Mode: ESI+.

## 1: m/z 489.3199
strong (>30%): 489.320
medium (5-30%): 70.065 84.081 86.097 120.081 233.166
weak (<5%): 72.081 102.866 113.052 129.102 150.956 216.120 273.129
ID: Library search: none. No formula scored well. By mass alone: 120.081 C8H10N+, 86.097 C5H12N+, 84.081 C5H10N+, 72.081 C4H10N+, 70.065 C4H8N+. Eluted at 247 s.

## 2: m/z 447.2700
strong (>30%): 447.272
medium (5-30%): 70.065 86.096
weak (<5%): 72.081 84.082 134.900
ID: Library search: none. Ranked ion formulas (unconfirmed): C21H39N2O8+ 0.33. By mass alone: 86.096 C5H12N+, 72.081 C4H10N+, 70.065 C4H8N+. Eluted at 250 s.

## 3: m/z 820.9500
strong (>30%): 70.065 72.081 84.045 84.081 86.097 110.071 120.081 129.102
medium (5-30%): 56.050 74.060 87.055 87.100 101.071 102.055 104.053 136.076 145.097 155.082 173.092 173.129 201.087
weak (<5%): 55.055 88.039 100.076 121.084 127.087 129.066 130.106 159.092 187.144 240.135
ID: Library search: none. No formula scored well. By mass alone: 173.129 C8H17N2O2+, 173.092 C7H13N2O3+, 155.082 C7H11N2O2+, 145.097 C6H13N2O2+, 136.076 C8H10NO+, 120.081 C8H10N+, 110.071 C5H8N3+, 102.055 C4H8NO2+, 101.071 C4H9N2O+, 87.055 C3H7N2O+, 86.097 C5H12N+, 84.081 C5H10N+, 84.045 C4H6NO+, 74.060 C3H8NO+, 72.081 C4H10N+, 70.065 C4H8N+, 56.050 C3H6N+. Eluted at 244 s.

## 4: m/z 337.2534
strong (>30%): 209.132 [C16H17+] 227.143 [C16H19O+] 319.244 337.252 [C24H33O+ precursor]
medium (5-30%): 90.972 98.066 159.117 [C12H15+] 170.902 211.149 [C16H19+]
ID: Best ion formula, uncertain: C24H33O+. Eluted at 249 s.

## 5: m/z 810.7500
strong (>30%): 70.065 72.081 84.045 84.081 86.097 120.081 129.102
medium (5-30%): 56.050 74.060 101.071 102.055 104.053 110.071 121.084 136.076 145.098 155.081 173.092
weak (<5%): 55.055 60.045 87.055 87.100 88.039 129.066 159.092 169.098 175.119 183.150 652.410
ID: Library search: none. No formula scored well. By mass alone: 173.092 C7H13N2O3+, 155.081 C7H11N2O2+, 145.098 C6H13N2O2+, 136.076 C8H10NO+, 120.081 C8H10N+, 110.071 C5H8N3+, 102.055 C4H8NO2+, 101.071 C4H9N2O+, 86.097 C5H12N+, 84.081 C5H10N+, 84.045 C4H6NO+, 74.060 C3H8NO+, 72.081 C4H10N+, 70.065 C4H8N+, 56.050 C3H6N+. Eluted at 249 s.

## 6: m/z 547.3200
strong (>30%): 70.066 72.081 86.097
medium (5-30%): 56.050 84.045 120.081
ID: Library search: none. Ranked ion formulas (unconfirmed): C30H47N2O5S+ 0.71. Assuming C30H47N2O5S+: main product ions: 120.081 C8H10N+, 86.097 C5H12N+, 84.045 C4H6NO+, 72.081 C4H10N+, 70.066 C4H8N+, 56.050 C3H6N+. Eluted at 253 s.

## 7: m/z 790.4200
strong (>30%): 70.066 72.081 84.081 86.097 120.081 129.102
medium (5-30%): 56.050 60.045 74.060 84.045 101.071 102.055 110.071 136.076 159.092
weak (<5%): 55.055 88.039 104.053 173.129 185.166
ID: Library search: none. No formula scored well. By mass alone: 159.092 C10H11N2+, 136.076 C8H10NO+, 120.081 C8H10N+, 110.071 C5H8N3+, 102.055 C4H8NO2+, 101.071 C4H9N2O+, 86.097 C5H12N+, 84.081 C5H10N+, 84.045 C4H6NO+, 74.060 C3H8NO+, 72.081 C4H10N+, 70.066 C4H8N+, 60.045 C2H6NO+, 56.050 C3H6N+. Eluted at 248 s.

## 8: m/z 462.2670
strong (>30%): 126.022 [C2H8NO3S+] 209.133 [C16H17+] 227.144 [C16H19O+] 319.242 [C24H31+] 337.253 [C24H33O+] 462.269 [C26H40NO4S+ precursor]
medium (5-30%): 81.070 [C6H9+] 93.070 [C7H9+] 95.086 [C7H11+] 105.070 [C8H9+] 107.086 [C8H11+] 109.101 [C8H13+] 119.086 [C9H11+] 131.086 [C10H11+] 133.101 [C10H13+] 145.101 [C11H13+] 147.117 [C11H15+] 157.101 [C12H13+] 159.117 [C12H15+] 161.133 [C12H17+] 171.117 [C13H15+] 173.133 [C13H17+] 183.117 [C14H15+] 185.133 [C14H17+] 199.148 [C15H19+] 208.064 [C7H14NO4S+] 211.148 [C16H19+] 213.164 [C16H21+] 223.149 225.165 [C17H21+] 227.179 [C17H23+] 241.195 [C18H25+] 295.242 [C22H31+] 338.257 389.251 [C24H37O2S+] 390.255
ID: Best ion formula, uncertain: C26H40NO4S+. Eluted at 252 s.

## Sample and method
Species: Mus musculus
Mass spectrometer: Q Exactive
Sample: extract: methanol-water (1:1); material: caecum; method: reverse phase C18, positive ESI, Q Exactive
Study: ABX 3D Mouse Plates 1-16
